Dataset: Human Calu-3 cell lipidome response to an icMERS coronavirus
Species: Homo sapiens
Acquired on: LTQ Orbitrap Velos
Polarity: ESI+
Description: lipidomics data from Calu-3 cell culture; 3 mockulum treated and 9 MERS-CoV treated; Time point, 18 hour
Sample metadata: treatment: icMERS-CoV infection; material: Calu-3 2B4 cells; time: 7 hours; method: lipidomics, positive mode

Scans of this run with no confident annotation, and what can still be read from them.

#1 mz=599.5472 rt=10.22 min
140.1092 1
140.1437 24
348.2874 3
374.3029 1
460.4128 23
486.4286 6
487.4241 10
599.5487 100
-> C35H67N8+; most likely C35H66N8 as [M+H]+. No structure assigned. Class: Organonitrogen compounds.
Fragment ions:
- 140.1437 C9H18N+
- 348.2874 C18H34N7+
- 374.3029 C20H36N7+
- 460.4128 C26H50N7+ loss of C9H17N
- 486.4286 C28H52N7+ loss of C7H15N
- 487.4241 C27H51N8+ loss of C8H16
- 599.5487 C35H67N8+ precursor
Possible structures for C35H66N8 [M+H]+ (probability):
- CC(C)(C)CC(C)(C)Nc1nc2nc(n1)N(C1CC(C)(C)NC(C)(C)C1)CCCCCCN2C1CC(C)(C)NC(C)(C)C1 (0.25)
- Cc1nc(NC2CCCCC2)nc(N(CCCCCCN(C)C2CC(C)(C)NC(C)(C)C2)C2CC(C)(C)NC(C)(C)C2)n1 (0.06)
- none of these (0.69)

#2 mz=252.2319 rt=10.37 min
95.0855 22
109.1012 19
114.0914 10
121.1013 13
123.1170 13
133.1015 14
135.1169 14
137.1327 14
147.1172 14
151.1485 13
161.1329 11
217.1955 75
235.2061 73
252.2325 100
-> C16H30NO+; most likely C16H29NO as [M+H]+. No structure assigned.
Fragment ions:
- 95.0855 C7H11+ loss of C9H19NO
- 109.1012 C8H13+ loss of C8H17NO
- 114.0914 C6H12NO+ loss of C10H18
- 121.1013 C9H13+ loss of C7H17NO
- 123.1170 C9H15+ loss of C7H15NO
- 133.1015 C10H13+ loss of C6H17NO
- 135.1169 C10H15+ loss of C6H15NO
- 137.1327 C10H17+ loss of C6H13NO
- 151.1485 C11H19+ loss of C5H11NO
- 217.1955 C16H25+ loss of H2O + NH3
- 235.2061 C16H27O+ loss of NH3
- 252.2325 C16H30NO+ precursor

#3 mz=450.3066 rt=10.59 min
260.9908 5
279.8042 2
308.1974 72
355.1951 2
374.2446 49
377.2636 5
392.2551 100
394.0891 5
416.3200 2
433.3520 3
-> Not annotated.

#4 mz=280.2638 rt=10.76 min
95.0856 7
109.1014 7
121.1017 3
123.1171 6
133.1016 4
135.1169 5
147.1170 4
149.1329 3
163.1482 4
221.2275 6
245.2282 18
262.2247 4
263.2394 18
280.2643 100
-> The ion is C18H34NO+.
Fragment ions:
- 95.0856 C7H11+ loss of C11H23NO
- 109.1014 C8H13+ loss of C10H21NO
- 121.1017 C9H13+ loss of C9H21NO
- 123.1171 C9H15+ loss of C9H19NO
- 133.1016 C10H13+ loss of C8H21NO
- 135.1169 C10H15+ loss of C8H19NO
- 147.1170 C11H15+ loss of C7H19NO
- 149.1329 C11H17+ loss of C7H17NO
- 163.1482 C12H19+ loss of C6H15NO
- 221.2275 C16H29+ loss of C2H5NO
- 280.2643 C18H34NO+ precursor

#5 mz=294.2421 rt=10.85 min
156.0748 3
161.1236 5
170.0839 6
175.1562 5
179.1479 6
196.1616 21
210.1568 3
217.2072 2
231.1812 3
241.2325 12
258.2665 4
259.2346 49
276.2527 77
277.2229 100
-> Ion formula probably C18H32NO2+. Much of the strong signal is not assigned to this ion.

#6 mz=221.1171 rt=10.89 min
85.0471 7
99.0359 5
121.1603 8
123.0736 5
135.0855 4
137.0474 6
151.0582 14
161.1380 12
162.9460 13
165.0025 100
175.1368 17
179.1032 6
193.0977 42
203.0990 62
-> The ion is C13H17O3+. This scan alone may not settle the call. Much of the strong signal is not assigned to this ion.

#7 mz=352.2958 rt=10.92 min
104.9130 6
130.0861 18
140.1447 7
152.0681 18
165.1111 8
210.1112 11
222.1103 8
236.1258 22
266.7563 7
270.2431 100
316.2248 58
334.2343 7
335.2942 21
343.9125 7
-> Ion formula probably C20H38N3O2+. This scan alone may not settle the call.
Fragment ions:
- 130.0861 C6H12NO2+
- 270.2431 C16H32NO2+ loss of C4H6N2
- 335.2942 C20H37N3O+•

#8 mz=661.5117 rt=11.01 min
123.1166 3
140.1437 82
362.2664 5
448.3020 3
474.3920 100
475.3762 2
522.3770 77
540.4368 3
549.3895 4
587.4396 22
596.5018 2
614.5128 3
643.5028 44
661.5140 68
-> Neutral losses: H2O to 643.5028. By mass alone: 140.1437 C9H18N+. Tentative formulas, best first: C34H69N4O8+ (93% of fragment height).

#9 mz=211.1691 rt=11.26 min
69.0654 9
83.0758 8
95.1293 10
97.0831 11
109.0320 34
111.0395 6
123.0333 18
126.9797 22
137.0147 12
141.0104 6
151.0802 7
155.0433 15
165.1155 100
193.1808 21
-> The ion is C13H23O2+. This scan alone may not settle the call. Much of the strong signal is not assigned to this ion.

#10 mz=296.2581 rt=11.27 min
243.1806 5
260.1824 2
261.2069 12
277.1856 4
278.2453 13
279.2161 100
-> Ion formula probably C18H34NO2+. Much of the strong signal is not assigned to this ion.

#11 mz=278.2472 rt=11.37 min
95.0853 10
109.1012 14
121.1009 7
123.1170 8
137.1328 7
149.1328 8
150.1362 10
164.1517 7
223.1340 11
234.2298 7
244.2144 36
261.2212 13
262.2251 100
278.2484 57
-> The ion is C18H32NO+. This scan alone may not settle the call. Much of the strong signal is not assigned to this ion.

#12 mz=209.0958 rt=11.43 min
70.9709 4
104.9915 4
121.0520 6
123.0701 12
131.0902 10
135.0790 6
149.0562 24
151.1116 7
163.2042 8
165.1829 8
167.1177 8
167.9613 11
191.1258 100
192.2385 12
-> The ion is C15H13O+. This scan alone may not settle the call. Much of the strong signal is not assigned to this ion.

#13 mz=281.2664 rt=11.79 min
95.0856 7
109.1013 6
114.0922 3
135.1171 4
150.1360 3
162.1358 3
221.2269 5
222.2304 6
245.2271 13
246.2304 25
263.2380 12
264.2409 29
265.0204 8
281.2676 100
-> The ion is C18H34NO+. The selected precursor is its M+1 isotope peak.

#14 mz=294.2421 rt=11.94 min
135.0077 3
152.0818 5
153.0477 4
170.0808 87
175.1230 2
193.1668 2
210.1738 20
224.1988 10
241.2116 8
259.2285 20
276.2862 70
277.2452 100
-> Ion formula probably C18H32NO2+. Much of the strong signal is not assigned to this ion.

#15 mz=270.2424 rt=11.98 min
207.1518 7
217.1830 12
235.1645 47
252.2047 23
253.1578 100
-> Ion formula probably C16H32NO2+. Much of the strong signal is not assigned to this ion.
